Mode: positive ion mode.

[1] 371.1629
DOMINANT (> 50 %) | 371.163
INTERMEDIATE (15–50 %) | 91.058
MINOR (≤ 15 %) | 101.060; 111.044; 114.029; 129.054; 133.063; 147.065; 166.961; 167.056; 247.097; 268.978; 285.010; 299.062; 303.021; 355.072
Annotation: Reads as siloxane background ion. Confidence 0.95. Retention time: 730 s.

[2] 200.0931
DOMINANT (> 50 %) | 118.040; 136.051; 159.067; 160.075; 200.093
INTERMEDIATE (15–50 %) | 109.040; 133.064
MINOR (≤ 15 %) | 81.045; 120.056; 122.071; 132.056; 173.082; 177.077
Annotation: The ion is C10H10N5+. Confidence 0.93. Retention time: 730 s.
Assigned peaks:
  81.045 C4H5N2+
  118.040 C6H4N3+
  120.056 C6H6N3+
  122.071 C6H8N3+
  132.056 C7H6N3+
  133.064 C7H7N3+•
  159.067 C8H7N4+
  160.075 C8H8N4+•
  173.082 C9H9N4+
  200.093 precursor

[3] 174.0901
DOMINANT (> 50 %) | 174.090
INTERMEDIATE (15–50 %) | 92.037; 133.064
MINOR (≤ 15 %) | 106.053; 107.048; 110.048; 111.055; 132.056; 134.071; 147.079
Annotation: Mass differences fit HCN to 147.079. Low-mass fragments fit 134.071 C7H8N3+, 132.056 C7H6N3+. No formula scored well. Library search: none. Retention time: 731 s.

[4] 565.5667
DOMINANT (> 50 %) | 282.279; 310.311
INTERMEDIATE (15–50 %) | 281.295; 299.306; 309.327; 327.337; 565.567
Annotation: Likely N-[2-(hexadecanoylamino)ethyl]octadecanamide, CCCCCCCCCCCCCCCCCC(=O)NCCNC(=O)CCCCCCCCCCCCCCC or a close isomer (C36H72N2O2, [M+H]+). Class: Fatty Acyls. Confidence 0.73. Retention time: 740 s.
Possible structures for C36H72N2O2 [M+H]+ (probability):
  N-[2-(hexadecanoylamino)ethyl]octadecanamide, CCCCCCCCCCCCCCCCCC(=O)NCCNC(=O)CCCCCCCCCCCCCCC: 73%
  something else: 27%
Assigned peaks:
  281.295 C18H37N2+
  282.279 C18H36NO+
  299.306 C18H39N2O+
  309.327 C20H41N2+
  310.311 C20H40NO+
  327.337 C20H43N2O+
  565.567 precursor

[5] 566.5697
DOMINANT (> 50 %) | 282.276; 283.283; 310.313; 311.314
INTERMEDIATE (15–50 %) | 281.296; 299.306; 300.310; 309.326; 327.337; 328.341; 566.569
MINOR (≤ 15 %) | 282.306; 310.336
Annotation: The ion is C36H73N2O2+. The selected precursor is its M+1 isotope peak. Retention time: 742 s.

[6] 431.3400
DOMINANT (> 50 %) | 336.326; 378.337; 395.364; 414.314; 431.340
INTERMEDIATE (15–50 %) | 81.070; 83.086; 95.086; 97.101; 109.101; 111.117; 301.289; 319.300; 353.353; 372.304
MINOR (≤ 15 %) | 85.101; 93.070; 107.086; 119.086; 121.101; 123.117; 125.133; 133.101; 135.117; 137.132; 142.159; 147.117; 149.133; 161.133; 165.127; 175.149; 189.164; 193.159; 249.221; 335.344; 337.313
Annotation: Mass differences fit NH3 to 414.314, HCl to 395.364. Low-mass fragments fit 165.127 C11H17O+, 161.133 C12H17+, 149.133 C11H17+, 147.117 C11H15+, 142.159 C9H20N+, 135.117 C10H15+, 133.101 C10H13+, 125.133 C9H17+, 123.117 C9H15+, 121.101 C9H13+, 119.086 C9H11+, 111.117 C8H15+, 109.101 C8H13+, 107.086 C8H11+, 97.101 C7H13+, 95.086 C7H11+, 93.070 C7H9+, 85.101 C6H13+, 83.086 C6H11+, 81.070 C6H9+. Tentative formulas, best first: C24H48ClN2O2+ (score 0.24, explains 93%). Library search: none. Retention time: 747 s.

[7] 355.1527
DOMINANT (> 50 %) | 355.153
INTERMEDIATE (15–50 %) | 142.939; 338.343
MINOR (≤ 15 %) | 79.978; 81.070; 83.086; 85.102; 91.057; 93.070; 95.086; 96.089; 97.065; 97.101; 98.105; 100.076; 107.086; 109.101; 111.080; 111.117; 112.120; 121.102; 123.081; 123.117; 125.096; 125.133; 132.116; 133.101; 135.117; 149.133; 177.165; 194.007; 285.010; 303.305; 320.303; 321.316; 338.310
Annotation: Low-mass fragments fit 135.117 C10H15+, 133.101 C10H13+, 125.133 C9H17+, 125.096 C8H13O+, 123.117 C9H15+, 123.081 C8H11O+, 121.102 C9H13+, 111.117 C8H15+, 111.080 C7H11O+, 109.101 C8H13+, 107.086 C8H11+, 97.101 C7H13+, 97.065 C6H9O+, 95.086 C7H11+, 93.070 C7H9+, 85.102 C6H13+, 83.086 C6H11+, 81.070 C6H9+. No formula scored well. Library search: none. Retention time: 750 s.

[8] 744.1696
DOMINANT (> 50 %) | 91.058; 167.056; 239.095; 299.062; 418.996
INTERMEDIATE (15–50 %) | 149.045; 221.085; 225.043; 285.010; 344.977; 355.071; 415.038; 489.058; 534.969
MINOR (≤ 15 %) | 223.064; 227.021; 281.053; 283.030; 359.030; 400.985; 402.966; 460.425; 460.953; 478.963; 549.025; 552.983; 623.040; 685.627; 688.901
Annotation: Reads as siloxane background ion. Confidence 0.95. Retention time: 750 s.

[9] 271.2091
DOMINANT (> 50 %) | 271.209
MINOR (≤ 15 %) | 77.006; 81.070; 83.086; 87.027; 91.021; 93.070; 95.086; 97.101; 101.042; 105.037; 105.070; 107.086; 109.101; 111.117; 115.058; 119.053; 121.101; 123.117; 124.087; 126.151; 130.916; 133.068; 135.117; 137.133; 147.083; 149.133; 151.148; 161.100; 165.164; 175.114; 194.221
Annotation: Likely formula C16H30OS ([M+H]+, ion C16H31OS+). Confidence 0.87. Retention time: 751 s.
Assigned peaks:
  77.006 C2H5OS+
  81.070 C6H9+
  83.086 C6H11+
  87.027 C4H7S+
  91.021 C3H7OS+
  93.070 C7H9+
  95.086 C7H11+
  97.101 C7H13+
  101.042 C5H9S+
  105.037 C4H9OS+
  105.070 C8H9+
  107.086 C8H11+
  109.101 C8H13+
  111.117 C8H15+
  115.058 C6H11S+
  119.053 C5H11OS+
  121.101 C9H13+
  123.117 C9H15+
  133.068 C6H13OS+
  135.117 C10H15+
  137.133 C10H17+
  147.083 C7H15OS+
  149.133 C11H17+
  151.148 C11H19+
  161.100 C8H17OS+
  165.164 C12H21+
  271.209 precursor

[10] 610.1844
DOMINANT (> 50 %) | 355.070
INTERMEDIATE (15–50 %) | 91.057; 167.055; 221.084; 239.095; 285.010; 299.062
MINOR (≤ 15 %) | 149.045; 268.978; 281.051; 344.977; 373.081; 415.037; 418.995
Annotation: Reads as siloxane background ion. Confidence 0.95. Retention time: 753 s.

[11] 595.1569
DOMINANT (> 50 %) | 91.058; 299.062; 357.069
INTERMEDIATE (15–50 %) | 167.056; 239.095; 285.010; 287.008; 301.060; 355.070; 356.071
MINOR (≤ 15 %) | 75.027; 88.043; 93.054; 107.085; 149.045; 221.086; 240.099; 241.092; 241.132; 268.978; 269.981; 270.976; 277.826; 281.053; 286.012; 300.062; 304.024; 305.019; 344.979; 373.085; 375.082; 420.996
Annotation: Low-mass fragments fit 167.056 C6H7N4O2+, 107.085 C8H11+, 93.054 C3H9O3+. No formula scored well. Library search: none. Retention time: 756 s.

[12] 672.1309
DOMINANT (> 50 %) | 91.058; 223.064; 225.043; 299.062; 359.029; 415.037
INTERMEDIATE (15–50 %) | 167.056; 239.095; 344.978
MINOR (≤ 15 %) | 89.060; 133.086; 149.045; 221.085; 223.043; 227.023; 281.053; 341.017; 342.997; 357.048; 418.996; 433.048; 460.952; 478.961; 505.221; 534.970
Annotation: Reads as siloxane background ion. Confidence 0.95. Retention time: 760 s.

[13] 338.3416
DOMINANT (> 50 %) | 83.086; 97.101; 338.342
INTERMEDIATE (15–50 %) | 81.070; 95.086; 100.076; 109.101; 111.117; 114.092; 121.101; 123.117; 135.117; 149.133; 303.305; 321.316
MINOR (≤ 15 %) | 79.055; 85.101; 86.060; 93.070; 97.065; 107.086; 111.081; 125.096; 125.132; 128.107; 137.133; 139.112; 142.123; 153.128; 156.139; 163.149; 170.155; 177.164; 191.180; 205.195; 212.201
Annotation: Likely formula C22H43NO ([M+H]+, ion C22H44NO+). Class: Fatty Acyls. Confidence 0.98. Retention time: 763 s.
Assigned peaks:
  79.055 C6H7+
  81.070 C6H9+
  83.086 C6H11+
  85.101 C6H13+
  86.060 C4H8NO+
  93.070 C7H9+
  95.086 C7H11+
  97.065 C6H9O+
  97.101 C7H13+
  100.076 C5H10NO+
  107.086 C8H11+
  109.101 C8H13+
  111.081 C7H11O+
  111.117 C8H15+
  114.092 C6H12NO+
  121.101 C9H13+
  123.117 C9H15+
  125.096 C8H13O+
  125.132 C9H17+
  128.107 C7H14NO+
  135.117 C10H15+
  137.133 C10H17+
  139.112 C9H15O+
  142.123 C8H16NO+
  149.133 C11H17+
  153.128 C10H17O+
  156.139 C9H18NO+
  163.149 C12H19+
  170.155 C10H20NO+
  177.164 C13H21+
  212.201 C13H26NO+
  303.305 C22H39+
  321.316 C22H41O+
  338.342 precursor

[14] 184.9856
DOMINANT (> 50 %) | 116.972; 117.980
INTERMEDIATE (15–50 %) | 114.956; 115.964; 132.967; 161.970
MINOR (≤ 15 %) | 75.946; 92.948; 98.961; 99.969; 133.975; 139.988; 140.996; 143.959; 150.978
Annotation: Reads as inorganic or metal-containing ion. Confidence 0.80. Retention time: 765 s.

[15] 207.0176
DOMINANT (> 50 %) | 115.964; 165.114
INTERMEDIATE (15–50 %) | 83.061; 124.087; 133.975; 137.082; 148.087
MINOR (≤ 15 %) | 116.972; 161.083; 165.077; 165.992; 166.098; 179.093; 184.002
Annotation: Low-mass fragments fit 83.061 C4H7N2+. No formula scored well. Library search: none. Retention time: 766 s.

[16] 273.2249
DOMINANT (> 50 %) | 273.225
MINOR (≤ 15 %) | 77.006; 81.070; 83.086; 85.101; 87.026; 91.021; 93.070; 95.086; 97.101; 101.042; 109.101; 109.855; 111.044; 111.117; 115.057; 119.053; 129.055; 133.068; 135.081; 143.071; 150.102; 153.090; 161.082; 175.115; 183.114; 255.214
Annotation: Likely formula C16H32OS ([M+H]+, ion C16H33OS+). Confidence 0.85. Retention time: 770 s.
Assigned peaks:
  77.006 C2H5OS+
  81.070 C6H9+
  83.086 C6H11+
  85.101 C6H13+
  87.026 C4H7S+
  91.021 C3H7OS+
  93.070 C7H9+
  95.086 C7H11+
  97.101 C7H13+
  101.042 C5H9S+
  109.101 C8H13+
  111.117 C8H15+
  115.057 C6H11S+
  119.053 C5H11OS+
  133.068 C6H13OS+
  175.115 C9H19OS+
  255.214 C16H31S+
  273.225 precursor

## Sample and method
Source given for the study: environmental samples
Instrument: Q Exactive
Study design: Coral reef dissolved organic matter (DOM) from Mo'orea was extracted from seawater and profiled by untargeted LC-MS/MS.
Method: Q Exactive LC-MS/MS, PPL extract
Material: seawater DOM (PPL extract)
Setting: coral reef, Mo'orea
Project: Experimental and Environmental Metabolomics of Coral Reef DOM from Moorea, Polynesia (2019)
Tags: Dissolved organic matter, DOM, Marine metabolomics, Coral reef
